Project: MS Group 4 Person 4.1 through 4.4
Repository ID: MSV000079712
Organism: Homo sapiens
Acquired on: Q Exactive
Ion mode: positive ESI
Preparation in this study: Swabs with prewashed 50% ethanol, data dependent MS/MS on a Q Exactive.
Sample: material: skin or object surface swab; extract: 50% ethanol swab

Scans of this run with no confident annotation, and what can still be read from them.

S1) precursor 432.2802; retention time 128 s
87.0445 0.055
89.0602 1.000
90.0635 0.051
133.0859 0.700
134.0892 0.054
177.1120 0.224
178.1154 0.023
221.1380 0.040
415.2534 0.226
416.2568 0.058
[M+NH4]+ of C18H38O10, probably Nonaethylene glycol, OCCOCCOCCOCCOCCOCCOCCOCCOCCO. Estimated probability 0.88.
Assigned peaks: 415.2534 C18H39O10+ (loss of NH3) | 221.1380 C10H21O5+ from *CCOCCOCCOCCOCCO | 177.1120 C8H17O4+ from *CCOCCOCCOCCO | 133.0859 C6H13O3+ from *CCOCCOCCO | 89.0602 C4H9O2+ from *CCOCCO | 87.0445 C4H7O2+
Candidates for C18H38O10 [M+NH4]+, with the chance of each: 0.88 Nonaethylene glycol, OCCOCCOCCOCCOCCOCCOCCOCCOCCO | 0.12 none of these

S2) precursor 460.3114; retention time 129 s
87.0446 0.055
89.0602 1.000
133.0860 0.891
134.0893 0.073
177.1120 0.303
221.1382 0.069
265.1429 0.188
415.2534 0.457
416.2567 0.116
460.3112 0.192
Tentatively PEG-10EO, CCOCCOCCOCCOCCOCCOCCOCCOCCOCCO (C20H42O10, [M+NH4]+). Class: Organooxygen compounds. Estimated probability 0.54.
Assigned peaks: 460.3112 C20H46NO10+ (precursor) | 415.2534 C18H39O10+ (loss of C2H7N) | 221.1382 C10H21O5+ | 177.1120 C8H17O4+ | 133.0860 C6H13O3+ | 89.0602 C4H9O2+ | 87.0446 C4H7O2+
Candidates for C20H42O10 [M+NH4]+, with the chance of each: 0.54 PEG-10EO, CCOCCOCCOCCOCCOCCOCCOCCOCCOCCO | 0.46 none of these

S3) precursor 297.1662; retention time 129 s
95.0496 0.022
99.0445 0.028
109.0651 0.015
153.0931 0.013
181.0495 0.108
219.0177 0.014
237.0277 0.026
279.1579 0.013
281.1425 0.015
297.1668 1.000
Fragments with one fitting formula: 99.0445 C5H7O2+, 95.0496 C6H7O+. No formula scored well. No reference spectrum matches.

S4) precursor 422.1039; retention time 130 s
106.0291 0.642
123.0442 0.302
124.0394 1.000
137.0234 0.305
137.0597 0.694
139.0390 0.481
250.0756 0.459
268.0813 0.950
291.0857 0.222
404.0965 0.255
Fragments with one fitting formula: 139.0390 C7H7O3+, 124.0394 C6H6NO2+, 123.0442 C7H7O2+. No formula scored well. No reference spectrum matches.

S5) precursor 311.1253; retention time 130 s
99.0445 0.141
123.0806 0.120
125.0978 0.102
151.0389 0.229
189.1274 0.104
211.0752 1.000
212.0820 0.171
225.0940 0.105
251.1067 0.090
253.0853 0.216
Fragments with one fitting formula: 123.0806 C8H11O+, 99.0445 C5H7O2+. No formula scored well. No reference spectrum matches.

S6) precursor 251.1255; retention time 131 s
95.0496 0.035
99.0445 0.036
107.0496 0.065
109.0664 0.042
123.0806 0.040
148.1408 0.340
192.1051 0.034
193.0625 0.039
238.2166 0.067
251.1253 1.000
Ion formula C12H20NaO4+; adduct and structure open. A better scan would help confirm this.

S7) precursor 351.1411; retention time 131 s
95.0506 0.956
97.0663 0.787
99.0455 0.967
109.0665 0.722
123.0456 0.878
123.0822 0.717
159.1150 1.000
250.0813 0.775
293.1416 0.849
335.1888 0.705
No formula scored well. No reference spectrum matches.

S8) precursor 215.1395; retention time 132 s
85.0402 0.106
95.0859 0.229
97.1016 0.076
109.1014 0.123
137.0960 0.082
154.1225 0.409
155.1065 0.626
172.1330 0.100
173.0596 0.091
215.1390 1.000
Tentative composition C10H19N2O3+. Estimated probability 0.83.
Assigned peaks: 215.1390 C10H19N2O3+ (precursor) | 172.1330 C9H18NO2+ (loss of HNCO) | 155.1065 C9H15O2+ (loss of CH4N2O) | 154.1225 C9H16NO+ (loss of CH3NO2) | 137.0960 C9H13O+ (loss of CH6N2O2) | 109.1014 C8H13+ (loss of C2H6N2O3) | 97.1016 C7H13+ (loss of C3H6N2O3) | 95.0859 C7H11+ (loss of C3H8N2O3) | 85.0402 C3H5N2O+ (loss of C7H14O2)

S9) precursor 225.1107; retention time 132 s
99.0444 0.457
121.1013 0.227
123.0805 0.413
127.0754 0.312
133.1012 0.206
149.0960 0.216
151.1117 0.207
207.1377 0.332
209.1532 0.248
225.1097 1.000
Tentative composition C10H18NaO4+. The call may need more than this one scan. Estimated probability 0.62.
Assigned peaks: 225.1097 C10H18NaO4+ (precursor) | 151.1117 C10H15O+ (loss of H3NaO3) | 149.0960 C10H13O+ (loss of H5NaO3) | 133.1012 C10H13+ (loss of H5NaO4) | 127.0754 C7H11O2+ (loss of C3H7NaO2) | 123.0805 C8H11O+ (loss of C2H7NaO3) | 121.1013 C9H13+ (loss of CH5NaO4) | 99.0444 C5H7O2+ (loss of C5H11NaO2)

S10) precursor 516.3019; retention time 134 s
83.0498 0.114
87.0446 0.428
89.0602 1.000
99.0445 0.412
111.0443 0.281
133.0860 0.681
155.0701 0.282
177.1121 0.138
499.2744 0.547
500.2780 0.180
Tentative composition C22H46NO12+. Estimated probability 0.69.
Assigned peaks: 499.2744 C22H43O12+ (loss of NH3) | 177.1121 C8H17O4+ | 155.0701 C8H11O3+ | 133.0860 C6H13O3+ | 111.0443 C6H7O2+ | 99.0445 C5H7O2+ | 89.0602 C4H9O2+ | 87.0446 C4H7O2+ | 83.0498 C5H7O+
Candidates for C22H42O12 [M+NH4]+, with the chance of each: 0.28 OCCOCCOCCOCCOC1COC2C(OCCOCCOCCOCCO)COC12 | 0.06 O=C(CCCCC(=O)OCCOCCOCCOCCO)OCCOCCOCCOCCO | 0.03 OCCOCCOCCOCCOCCOC1COC2C(OCCOCCOCCO)COC12 (in silico) | 0.63 none of these

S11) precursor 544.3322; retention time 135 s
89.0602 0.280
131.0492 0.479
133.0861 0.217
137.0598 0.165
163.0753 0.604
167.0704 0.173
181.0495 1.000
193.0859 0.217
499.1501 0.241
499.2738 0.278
Tentative composition C24H50NO12+. The call may need more than this one scan. Estimated probability 0.56.
Assigned peaks: 499.2738 C22H43O12+ (loss of C2H7N) | 193.0859 C11H13O3+ | 181.0495 C9H9O4+ | 167.0704 C9H11O3+ | 163.0753 C10H11O2+ | 137.0598 C8H9O2+ | 133.0861 C6H13O3+ | 131.0492 C9H7O+ | 89.0602 C4H9O2+

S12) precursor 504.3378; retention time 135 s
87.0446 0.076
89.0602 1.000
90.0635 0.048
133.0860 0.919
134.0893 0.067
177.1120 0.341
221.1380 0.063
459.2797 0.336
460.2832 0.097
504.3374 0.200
Tentatively CCOCCOCCOCCOCCOCCOCCOCCOCCOCCOCCO (C22H46O11, [M+NH4]+). Class: Organooxygen compounds. Estimated probability 0.64.
Assigned peaks: 504.3374 C22H50NO11+ (precursor) | 459.2797 C20H43O11+ (loss of C2H7N) | 221.1380 C10H21O5+ | 177.1120 C8H17O4+ | 133.0860 C6H13O3+ | 89.0602 C4H9O2+ | 87.0446 C4H7O2+
Candidates for C22H46O11 [M+NH4]+, with the chance of each: 0.64 CCOCCOCCOCCOCCOCCOCCOCCOCCOCCOCCO | 0.03 OCCOCCOCCOCCOCCCCOCCOCCOCCOCCOCCO | 0.33 none of these

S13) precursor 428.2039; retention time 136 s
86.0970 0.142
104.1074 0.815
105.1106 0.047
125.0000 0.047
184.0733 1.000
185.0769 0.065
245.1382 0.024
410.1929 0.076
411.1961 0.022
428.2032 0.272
Likely the lipid LPC 9:1;O2 (C17H34NO9P, [M+H]+). Estimated probability 0.77.
Assigned peaks: 428.2032 C17H35NO9P+ (precursor) | 410.1929 C17H33NO8P+ (loss of H2O) | 184.0733 C5H15NO4P+ | 125.0000 C2H6O4P+ | 104.1074 C5H14NO+ | 86.0970 C5H12N+

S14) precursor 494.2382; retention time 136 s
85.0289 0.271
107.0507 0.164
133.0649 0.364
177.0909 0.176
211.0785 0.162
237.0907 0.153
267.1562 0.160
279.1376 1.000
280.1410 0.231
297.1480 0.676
Ion C25H36NO9+, likely [M+NH4]+ of C25H32O9; structure open. Estimated probability 0.88.
Assigned peaks: 297.1480 C19H21O3+ (loss of C6H15NO6) | 237.0907 C16H13O2+ | 177.0909 C11H13O2+ | 133.0649 C9H9O+ | 85.0289 C4H5O2+

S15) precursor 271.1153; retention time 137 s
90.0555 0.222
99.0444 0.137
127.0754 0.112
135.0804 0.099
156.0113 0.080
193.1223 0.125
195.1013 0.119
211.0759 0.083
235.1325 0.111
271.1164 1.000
Tentative composition C11H20NaO6+. The call may need more than this one scan.

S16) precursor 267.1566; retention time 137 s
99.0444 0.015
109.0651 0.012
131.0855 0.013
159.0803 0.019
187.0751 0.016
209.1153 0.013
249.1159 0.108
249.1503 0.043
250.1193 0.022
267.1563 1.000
Tentative composition C13H24NaO4+. The call may need more than this one scan.

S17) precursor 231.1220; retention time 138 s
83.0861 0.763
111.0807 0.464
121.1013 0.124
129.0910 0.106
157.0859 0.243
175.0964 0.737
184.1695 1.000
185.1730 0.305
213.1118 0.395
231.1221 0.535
Ion C11H19O5+, likely [M+H]+ of C11H18O5; structure open. Estimated probability 0.81.
Assigned peaks: 231.1221 C11H19O5+ (precursor) | 213.1118 C11H17O4+ (loss of H2O) | 175.0964 C8H15O4+ (loss of C3H4O) | 157.0859 C8H13O3+ (loss of C3H6O2) | 129.0910 C7H13O2+ (loss of C4H6O3) | 121.1013 C9H13+ (loss of C2H6O5) | 111.0807 C7H11O+ (loss of C4H8O4) | 83.0861 C6H11+ (loss of C5H8O5)
Candidates for C11H18O5 [M+H]+, with the chance of each: 0.23 8-(oxiran-2-ylmethoxy)-8-oxooctanoic acid, O=C(O)CCCCCCC(=O)OCC1CO1 | 0.77 none of these

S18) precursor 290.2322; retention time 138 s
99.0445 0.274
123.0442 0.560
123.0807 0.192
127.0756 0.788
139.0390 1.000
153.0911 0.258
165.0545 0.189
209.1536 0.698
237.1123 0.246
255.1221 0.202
Tentative composition C15H32NO4+. This ion alone may not settle the call. Estimated probability 0.53.
Assigned peaks: 209.1536 C13H21O2+ (loss of C2H11NO2) | 153.0911 C9H13O2+ (loss of C6H19NO2) | 127.0756 C7H11O2+ (loss of C8H21NO2) | 123.0807 C8H11O+ (loss of C7H21NO3) | 123.0442 C7H7O2+ (loss of C8H25NO2) | 99.0445 C5H7O2+ (loss of C10H25NO2)

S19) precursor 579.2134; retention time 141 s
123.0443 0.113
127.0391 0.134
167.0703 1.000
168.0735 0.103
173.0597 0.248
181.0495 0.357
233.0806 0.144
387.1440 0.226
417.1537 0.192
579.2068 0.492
Fragments with one fitting formula: 127.0391 C6H7O3+, 123.0443 C7H7O2+. No formula scored well. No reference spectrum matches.

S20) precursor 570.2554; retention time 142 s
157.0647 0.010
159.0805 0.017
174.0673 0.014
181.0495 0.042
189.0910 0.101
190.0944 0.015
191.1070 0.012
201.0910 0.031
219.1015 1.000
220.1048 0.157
[M+NH4]+ of C27H36O12; a weak lead is 5'-Methoxyisolariciresinol 3alpha-O-beta-glucopyranoside, COc1cc2c(cc1O)C(c1cc(OC)c(O)c(OC)c1)C(COC1OC(CO)C(O)C(O)C1O)C(CO)C2 or something close to it. Class: Lignan glycosides. Estimated probability 0.53.
Assigned peaks: 219.1015 C13H15O3+ | 189.0910 C12H13O2+ | 181.0495 C9H9O4+
Candidates for C27H36O12 [M+NH4]+, with the chance of each: 0.18 5'-Methoxyisolariciresinol 3alpha-O-beta-glucopyranoside, COc1cc2c(cc1O)C(c1cc(OC)c(O)c(OC)c1)C(COC1OC(CO)C(O)C(O)C1O)C(CO)C2 | 0.13 Lyoniside, COc1cc(C2c3c(cc(OC)c(O)c3OC)CC(CO)C2COC2OCC(O)C(O)C2O)cc(OC)c1O | 0.69 none of these

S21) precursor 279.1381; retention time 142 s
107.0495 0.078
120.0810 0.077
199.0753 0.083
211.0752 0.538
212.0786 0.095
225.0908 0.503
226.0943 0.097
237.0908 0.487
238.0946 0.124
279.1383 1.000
Losses from the precursor: C3H6 to 237.0908, C5H8 to 211.0752. Fragments with one fitting formula: 120.0810 C8H10N+, 107.0495 C7H7O+. Formula candidates: C11H23N2O4S+ 0.13. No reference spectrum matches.

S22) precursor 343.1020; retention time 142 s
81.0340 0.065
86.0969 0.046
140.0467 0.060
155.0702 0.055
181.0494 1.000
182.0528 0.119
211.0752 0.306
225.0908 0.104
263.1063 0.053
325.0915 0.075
[M+H-H2O]+ of C15H20O10; a weak lead is COc1cc(C(=O)OCC2OC(O)C(O)C(O)C2O)cc(OC)c1O or something close to it. Estimated probability 0.52.
Assigned peaks: 325.0915 C15H17O8+ (loss of H2O) | 211.0752 C14H11O2+ (loss of CH8O7) | 181.0494 C9H9O4+ (loss of C6H10O5) | 155.0702 C8H11O3+ (loss of C7H8O6) | 81.0340 C5H5O+
Candidates for C15H20O10 [M+H-H2O]+, with the chance of each: 0.38 COc1cc(C(=O)OCC2OC(O)C(O)C(O)C2O)cc(OC)c1O | 0.06 Benzoic acid + 1O, 2MeO, O-Hex, COc1cc(C(=O)OC2OC(CO)C(O)C(O)C2O)cc(OC)c1O | 0.56 none of these

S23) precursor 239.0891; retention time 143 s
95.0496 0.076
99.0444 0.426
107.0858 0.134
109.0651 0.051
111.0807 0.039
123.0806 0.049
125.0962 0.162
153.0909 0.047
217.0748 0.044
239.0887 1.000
Ion C10H16NaO5+, likely [M+Na]+ of C10H16O5; structure open. Estimated probability 0.86.
Assigned peaks: 239.0887 C10H16NaO5+ (precursor) | 153.0909 C9H13O2+ (loss of CH3NaO3) | 125.0962 C8H13O+ (loss of C2H3NaO4) | 123.0806 C8H11O+ (loss of C2H5NaO4) | 111.0807 C7H11O+ (loss of C3H5NaO4) | 109.0651 C7H9O+ (loss of C3H7NaO4) | 107.0858 C8H11+ (loss of C2H5NaO5) | 99.0444 C5H7O2+ (loss of C5H9NaO3) | 95.0496 C6H7O+ (loss of C4H9NaO4)

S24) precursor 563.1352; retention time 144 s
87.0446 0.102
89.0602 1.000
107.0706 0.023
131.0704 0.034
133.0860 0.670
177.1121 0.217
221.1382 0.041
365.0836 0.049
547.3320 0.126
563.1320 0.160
[M+Na]+ of C24H28O14; a weak lead is COc1cc(C(=O)OCC2OC(Oc3c(OC)cc(C(=O)O)cc3OC)C(O)C(O)C2O)cc(OC)c1O or something close to it. Class: Tannins. Estimated probability 0.52.
Assigned peaks: 563.1320 C24H28NaO14+ (precursor) | 365.0836 C15H18NaO9+ (loss of C9H10O5) | 221.1382 C10H21O5+ | 177.1121 C8H17O4+ | 133.0860 C6H13O3+ | 89.0602 C4H9O2+ | 87.0446 C4H7O2+
Candidates for C24H28O14 [M+Na]+, with the chance of each: 0.41 COc1cc(C(=O)OCC2OC(Oc3c(OC)cc(C(=O)O)cc3OC)C(O)C(O)C2O)cc(OC)c1O | 0.12 COc1cc(C(=O)OCC2OC(OC(=O)c3cc(OC)c(O)c(OC)c3)C(O)C(O)C2O)cc(OC)c1O | 0.47 none of these

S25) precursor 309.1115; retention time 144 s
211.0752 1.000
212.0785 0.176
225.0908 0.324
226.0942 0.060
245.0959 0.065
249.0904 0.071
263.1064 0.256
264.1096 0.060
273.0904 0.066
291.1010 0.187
Tentative composition C19H17O4+. Estimated probability 0.58.
Assigned peaks: 291.1010 C19H15O3+ (loss of H2O) | 273.0904 C19H13O2+ (loss of 2 H2O) | 263.1064 C18H15O2+ (loss of CH2O2) | 249.0904 C17H13O2+ (loss of C2H4O2) | 245.0959 C18H13O+ (loss of CH2O2 + H2O) | 225.0908 C15H13O2+ (loss of C4H4O2) | 211.0752 C14H11O2+ (loss of C5H6O2)
Candidates for C19H16O4 [M+H]+, with the chance of each: 0.07 O=C1C=Cc2ccc(O)c(c2)-c2cc(ccc2O)CCC(=O)C1 (in silico) | 0.04 O=C1C=CC(=O)Cc2ccc(O)c(c2)-c2cc(ccc2O)CC1 (in silico) | 0.89 none of these

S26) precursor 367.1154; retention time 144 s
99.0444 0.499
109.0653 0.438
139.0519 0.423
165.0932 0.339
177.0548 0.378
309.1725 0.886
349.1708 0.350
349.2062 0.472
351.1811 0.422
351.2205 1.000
Fragments with one fitting formula: 109.0653 C7H9O+, 99.0444 C5H7O2+. No formula scored well. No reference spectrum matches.

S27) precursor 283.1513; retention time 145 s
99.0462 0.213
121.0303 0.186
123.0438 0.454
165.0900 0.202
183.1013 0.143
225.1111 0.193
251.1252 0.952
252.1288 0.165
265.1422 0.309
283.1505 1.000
Ion C13H24NaO5+, likely [M+Na]+ of C13H24O5; structure open. A better scan would help confirm this. Estimated probability 0.78.
Assigned peaks: 283.1505 C13H24NaO5+ (precursor) | 265.1422 C13H22NaO4+ (loss of H2O) | 251.1252 C12H20NaO4+ (loss of CH4O) | 183.1013 C10H15O3+ (loss of C3H9NaO2) | 123.0438 C7H7O2+ (loss of C6H17NaO3)

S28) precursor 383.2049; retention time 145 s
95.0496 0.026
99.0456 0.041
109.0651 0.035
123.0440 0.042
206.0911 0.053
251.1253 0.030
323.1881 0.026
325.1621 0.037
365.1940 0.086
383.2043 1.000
Ion C18H32NaO7+, likely [M+Na]+ of C18H32O7; structure open. A better scan would help confirm this. Estimated probability 0.70.
Assigned peaks: 383.2043 C18H32NaO7+ (precursor) | 365.1940 C18H30NaO6+ (loss of H2O) | 325.1621 C15H26NaO6+ (loss of C3H6O) | 251.1253 C12H20NaO4+ (loss of C6H12O3) | 123.0440 C7H7O2+ | 109.0651 C7H9O+ | 95.0496 C6H7O+

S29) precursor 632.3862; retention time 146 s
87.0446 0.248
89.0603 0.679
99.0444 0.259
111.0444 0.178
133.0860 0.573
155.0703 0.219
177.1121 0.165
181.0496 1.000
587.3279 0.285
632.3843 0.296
Tentatively HO-PEG13-OH, OCCOCCOCCOCCOCCOCCOCCOCCOCCOCCOCCOCCOCCO (C26H54O14, [M+CH3CN+H]+). This ion alone may not settle the call. Estimated probability 0.52.
Assigned peaks: 632.3843 C28H58NO14+ (precursor) | 587.3279 C26H51O14+ (loss of C2H7N) | 181.0496 C9H9O4+ | 177.1121 C8H17O4+ | 155.0703 C8H11O3+ | 133.0860 C6H13O3+ | 111.0444 C6H7O2+ | 99.0444 C5H7O2+ | 89.0603 C4H9O2+ | 87.0446 C4H7O2+

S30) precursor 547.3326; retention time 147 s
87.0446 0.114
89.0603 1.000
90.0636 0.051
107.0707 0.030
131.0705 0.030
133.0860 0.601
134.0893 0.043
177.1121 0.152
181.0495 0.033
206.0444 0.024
[M+H]+ of C24H50O13, probably dodecaethylene glycol, OCCOCCOCCOCCOCCOCCOCCOCCOCCOCCOCCOCCO. Estimated probability 0.84.
Assigned peaks: 177.1121 C8H17O4+ from *CCOCCOCCOCCO | 133.0860 C6H13O3+ from *CCOCCOCCO | 89.0603 C4H9O2+ from *CCOCCO | 87.0446 C4H7O2+
Candidates for C24H50O13 [M+H]+, with the chance of each: 0.84 dodecaethylene glycol, OCCOCCOCCOCCOCCOCCOCCOCCOCCOCCOCCOCCO | 0.16 none of these
